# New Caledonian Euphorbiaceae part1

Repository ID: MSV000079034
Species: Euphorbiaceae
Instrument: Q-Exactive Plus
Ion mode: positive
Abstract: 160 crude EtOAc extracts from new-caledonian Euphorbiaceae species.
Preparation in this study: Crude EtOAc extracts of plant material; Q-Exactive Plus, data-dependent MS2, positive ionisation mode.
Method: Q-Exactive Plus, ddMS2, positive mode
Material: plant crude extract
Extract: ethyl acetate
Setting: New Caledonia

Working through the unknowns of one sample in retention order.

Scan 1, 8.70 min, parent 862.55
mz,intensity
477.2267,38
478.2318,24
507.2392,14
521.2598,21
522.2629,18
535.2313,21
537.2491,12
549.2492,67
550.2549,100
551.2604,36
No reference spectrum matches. No formula scored well.

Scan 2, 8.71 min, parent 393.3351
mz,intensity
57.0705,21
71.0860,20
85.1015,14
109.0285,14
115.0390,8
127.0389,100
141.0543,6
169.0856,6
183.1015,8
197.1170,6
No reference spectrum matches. No formula scored well. Small ions: 127.0389 C6H7O3+, 115.0390 C5H7O3+, 109.0285 C6H5O2+, 85.1015 C6H13+, 71.0860 C5H11+, 57.0705 C4H9+.

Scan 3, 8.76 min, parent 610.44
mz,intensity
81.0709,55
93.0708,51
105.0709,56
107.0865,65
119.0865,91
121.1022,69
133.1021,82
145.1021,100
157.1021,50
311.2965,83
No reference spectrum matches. No formula scored well.

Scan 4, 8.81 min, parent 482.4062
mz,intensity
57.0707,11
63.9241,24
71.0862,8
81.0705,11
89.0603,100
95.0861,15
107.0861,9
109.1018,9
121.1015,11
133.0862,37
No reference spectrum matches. No formula scored well. Small ions: 109.1018 C8H13+, 107.0861 C8H11+, 95.0861 C7H11+, 89.0603 C4H9O2+, 81.0705 C6H9+, 71.0862 C5H11+.

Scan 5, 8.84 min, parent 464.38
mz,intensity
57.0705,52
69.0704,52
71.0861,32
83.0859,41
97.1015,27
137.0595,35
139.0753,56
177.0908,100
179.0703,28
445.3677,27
Ion formula C29H51O4+; adduct and structure open. The selected precursor is its M+1 isotope peak.

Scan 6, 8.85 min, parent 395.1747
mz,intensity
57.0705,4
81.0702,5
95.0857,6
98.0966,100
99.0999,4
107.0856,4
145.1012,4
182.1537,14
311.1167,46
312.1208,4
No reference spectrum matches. No formula scored well. Small ions: 98.0966 C6H12N+, 95.0857 C7H11+, 81.0702 C6H9+.

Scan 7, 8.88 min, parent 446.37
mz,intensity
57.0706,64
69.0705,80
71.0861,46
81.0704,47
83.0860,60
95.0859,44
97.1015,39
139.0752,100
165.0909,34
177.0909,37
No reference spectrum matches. No formula scored well. Small ions: 97.1015 C7H13+, 95.0859 C7H11+, 83.0860 C6H11+, 81.0704 C6H9+, 71.0861 C5H11+, 69.0705 C5H9+, 57.0706 C4H9+.

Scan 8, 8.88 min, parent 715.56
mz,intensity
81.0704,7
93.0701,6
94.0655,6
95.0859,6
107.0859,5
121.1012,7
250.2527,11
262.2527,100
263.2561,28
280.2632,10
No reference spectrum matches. No formula scored well. Small ions: 107.0859 C8H11+, 95.0859 C7H11+, 94.0655 C6H8N+, 93.0701 C7H9+, 81.0704 C6H9+.

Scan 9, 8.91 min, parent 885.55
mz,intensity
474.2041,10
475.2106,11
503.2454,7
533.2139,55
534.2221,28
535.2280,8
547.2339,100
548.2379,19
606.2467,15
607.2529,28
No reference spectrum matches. No formula scored well.

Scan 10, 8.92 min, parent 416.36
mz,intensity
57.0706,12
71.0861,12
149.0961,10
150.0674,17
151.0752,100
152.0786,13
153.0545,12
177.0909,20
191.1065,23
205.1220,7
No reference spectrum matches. No formula scored well. Small ions: 149.0961 C10H13O+, 71.0861 C5H11+, 57.0706 C4H9+.

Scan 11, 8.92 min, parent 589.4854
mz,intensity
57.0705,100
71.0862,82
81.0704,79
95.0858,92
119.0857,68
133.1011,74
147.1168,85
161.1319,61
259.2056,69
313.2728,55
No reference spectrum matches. No formula scored well. Small ions: 119.0857 C9H11+, 95.0858 C7H11+, 81.0704 C6H9+, 71.0862 C5H11+, 57.0705 C4H9+.

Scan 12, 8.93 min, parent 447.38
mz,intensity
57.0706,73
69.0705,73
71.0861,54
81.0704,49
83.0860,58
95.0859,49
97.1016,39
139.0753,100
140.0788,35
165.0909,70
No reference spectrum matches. No formula scored well. Small ions: 97.1016 C7H13+, 95.0859 C7H11+, 83.0860 C6H11+, 81.0704 C6H9+, 71.0861 C5H11+, 69.0705 C5H9+, 57.0706 C4H9+.

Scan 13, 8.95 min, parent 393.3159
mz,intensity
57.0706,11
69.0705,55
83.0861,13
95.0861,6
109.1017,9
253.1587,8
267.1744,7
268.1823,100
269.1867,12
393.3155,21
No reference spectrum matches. No formula scored well. Small ions: 109.1017 C8H13+, 95.0861 C7H11+, 83.0861 C6H11+, 69.0705 C5H9+, 57.0706 C4H9+.

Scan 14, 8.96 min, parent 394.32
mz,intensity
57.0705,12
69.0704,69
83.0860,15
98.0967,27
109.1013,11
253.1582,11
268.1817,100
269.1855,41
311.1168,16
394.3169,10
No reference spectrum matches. No formula scored well. Small ions: 109.1013 C8H13+, 98.0967 C6H12N+, 83.0860 C6H11+, 69.0704 C5H9+, 57.0705 C4H9+.

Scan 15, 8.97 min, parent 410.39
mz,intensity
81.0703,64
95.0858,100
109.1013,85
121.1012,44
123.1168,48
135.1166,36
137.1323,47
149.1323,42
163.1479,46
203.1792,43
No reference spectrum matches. No formula scored well. Small ions: 163.1479 C12H19+, 137.1323 C10H17+, 109.1013 C8H13+, 95.0858 C7H11+, 81.0703 C6H9+.

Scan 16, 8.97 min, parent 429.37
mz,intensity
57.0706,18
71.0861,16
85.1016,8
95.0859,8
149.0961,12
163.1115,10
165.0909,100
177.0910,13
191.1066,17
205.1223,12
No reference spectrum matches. No formula scored well. Small ions: 149.0961 C10H13O+, 95.0859 C7H11+, 85.1016 C6H13+, 71.0861 C5H11+, 57.0706 C4H9+.

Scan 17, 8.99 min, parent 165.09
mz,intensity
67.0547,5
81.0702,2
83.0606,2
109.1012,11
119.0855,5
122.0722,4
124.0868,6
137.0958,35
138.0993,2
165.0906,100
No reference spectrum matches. No formula scored well. Small ions: 124.0868 C6H10N3+, 119.0855 C9H11+, 109.1012 C8H13+, 67.0547 C5H7+.

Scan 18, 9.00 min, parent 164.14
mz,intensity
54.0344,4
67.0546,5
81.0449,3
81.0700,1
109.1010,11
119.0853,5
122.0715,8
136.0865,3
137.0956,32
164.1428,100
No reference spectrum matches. No formula scored well.

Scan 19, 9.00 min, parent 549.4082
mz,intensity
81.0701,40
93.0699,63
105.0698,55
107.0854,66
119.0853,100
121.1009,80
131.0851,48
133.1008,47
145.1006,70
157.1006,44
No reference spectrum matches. No formula scored well. Small ions: 131.0851 C10H11+, 119.0853 C9H11+, 107.0854 C8H11+, 105.0698 C8H9+, 93.0699 C7H9+, 81.0701 C6H9+.

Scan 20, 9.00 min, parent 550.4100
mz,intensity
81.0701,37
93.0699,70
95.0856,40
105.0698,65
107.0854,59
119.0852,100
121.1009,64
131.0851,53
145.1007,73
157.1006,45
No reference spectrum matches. No formula scored well. Small ions: 131.0851 C10H11+, 119.0852 C9H11+, 107.0854 C8H11+, 105.0698 C8H9+, 95.0856 C7H11+, 93.0699 C7H9+, 81.0701 C6H9+.

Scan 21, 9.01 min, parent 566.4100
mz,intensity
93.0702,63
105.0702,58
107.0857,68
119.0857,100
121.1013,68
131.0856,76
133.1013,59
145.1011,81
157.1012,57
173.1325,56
Ion C40H53O2+, likely [M+H]+ of C40H52O2; structure open. The selected precursor is its M+1 isotope peak.

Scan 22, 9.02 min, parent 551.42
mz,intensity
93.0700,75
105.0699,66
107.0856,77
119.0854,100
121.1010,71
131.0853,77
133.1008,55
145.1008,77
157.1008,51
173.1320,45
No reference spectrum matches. No formula scored well. Small ions: 173.1320 C13H17+, 157.1008 C12H13+, 131.0853 C10H11+, 119.0854 C9H11+, 107.0856 C8H11+, 105.0699 C8H9+, 93.0700 C7H9+.

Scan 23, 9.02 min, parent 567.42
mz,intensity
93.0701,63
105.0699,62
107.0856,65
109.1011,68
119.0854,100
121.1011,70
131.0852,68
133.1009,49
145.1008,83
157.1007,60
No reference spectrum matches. No formula scored well. Small ions: 157.1007 C12H13+, 131.0852 C10H11+, 119.0854 C9H11+, 109.1011 C8H13+, 107.0856 C8H11+, 105.0699 C8H9+, 93.0701 C7H9+.

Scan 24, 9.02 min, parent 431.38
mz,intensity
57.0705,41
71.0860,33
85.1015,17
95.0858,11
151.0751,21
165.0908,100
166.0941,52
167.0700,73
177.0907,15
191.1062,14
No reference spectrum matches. No formula scored well. Small ions: 95.0858 C7H11+, 85.1015 C6H13+, 71.0860 C5H11+, 57.0705 C4H9+.

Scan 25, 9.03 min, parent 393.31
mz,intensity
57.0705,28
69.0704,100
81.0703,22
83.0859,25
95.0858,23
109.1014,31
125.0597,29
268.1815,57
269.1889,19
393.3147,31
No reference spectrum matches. No formula scored well. Small ions: 125.0597 C7H9O2+, 109.1014 C8H13+, 95.0858 C7H11+, 83.0859 C6H11+, 81.0703 C6H9+, 69.0704 C5H9+, 57.0705 C4H9+.

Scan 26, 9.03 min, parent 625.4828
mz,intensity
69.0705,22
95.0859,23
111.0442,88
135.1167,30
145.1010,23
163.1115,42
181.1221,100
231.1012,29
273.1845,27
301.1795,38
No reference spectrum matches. No formula scored well. Small ions: 111.0442 C6H7O2+, 95.0859 C7H11+, 69.0705 C5H9+.

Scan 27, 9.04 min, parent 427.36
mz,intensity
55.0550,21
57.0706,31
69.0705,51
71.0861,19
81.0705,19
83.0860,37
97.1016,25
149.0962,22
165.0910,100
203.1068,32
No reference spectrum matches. No formula scored well. Small ions: 149.0962 C10H13O+, 97.1016 C7H13+, 83.0860 C6H11+, 81.0705 C6H9+, 71.0861 C5H11+, 69.0705 C5H9+, 57.0706 C4H9+, 55.0550 C4H7+.

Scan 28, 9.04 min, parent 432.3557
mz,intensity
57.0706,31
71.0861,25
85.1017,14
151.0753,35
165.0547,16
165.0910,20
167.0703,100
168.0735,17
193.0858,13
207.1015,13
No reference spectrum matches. No formula scored well. Small ions: 85.1017 C6H13+, 71.0861 C5H11+, 57.0706 C4H9+.

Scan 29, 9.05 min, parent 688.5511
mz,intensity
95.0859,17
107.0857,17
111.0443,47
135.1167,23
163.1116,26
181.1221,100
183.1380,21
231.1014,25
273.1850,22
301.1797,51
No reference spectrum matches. No formula scored well. Small ions: 111.0443 C6H7O2+, 107.0857 C8H11+, 95.0859 C7H11+.

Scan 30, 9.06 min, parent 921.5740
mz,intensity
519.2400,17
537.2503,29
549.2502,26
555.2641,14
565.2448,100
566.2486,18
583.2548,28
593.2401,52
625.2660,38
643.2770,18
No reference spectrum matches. No formula scored well.

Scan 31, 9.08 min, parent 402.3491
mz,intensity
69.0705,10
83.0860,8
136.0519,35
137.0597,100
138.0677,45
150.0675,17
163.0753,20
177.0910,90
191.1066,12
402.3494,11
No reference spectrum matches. No formula scored well. Small ions: 83.0860 C6H11+, 69.0705 C5H9+.

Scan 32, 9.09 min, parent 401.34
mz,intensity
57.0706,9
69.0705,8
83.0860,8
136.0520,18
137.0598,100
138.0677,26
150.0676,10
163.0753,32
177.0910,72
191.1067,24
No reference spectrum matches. No formula scored well. Small ions: 83.0860 C6H11+, 69.0705 C5H9+, 57.0706 C4H9+.

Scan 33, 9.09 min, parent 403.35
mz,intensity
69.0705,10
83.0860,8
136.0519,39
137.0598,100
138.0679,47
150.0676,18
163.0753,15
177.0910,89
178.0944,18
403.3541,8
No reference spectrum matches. No formula scored well. Small ions: 83.0860 C6H11+, 69.0705 C5H9+.

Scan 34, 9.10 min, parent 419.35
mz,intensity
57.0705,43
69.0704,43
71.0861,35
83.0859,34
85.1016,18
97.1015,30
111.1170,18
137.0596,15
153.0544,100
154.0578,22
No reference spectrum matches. No formula scored well. Small ions: 111.1170 C8H15+, 97.1015 C7H13+, 85.1016 C6H13+, 83.0859 C6H11+, 71.0861 C5H11+, 69.0704 C5H9+, 57.0705 C4H9+.
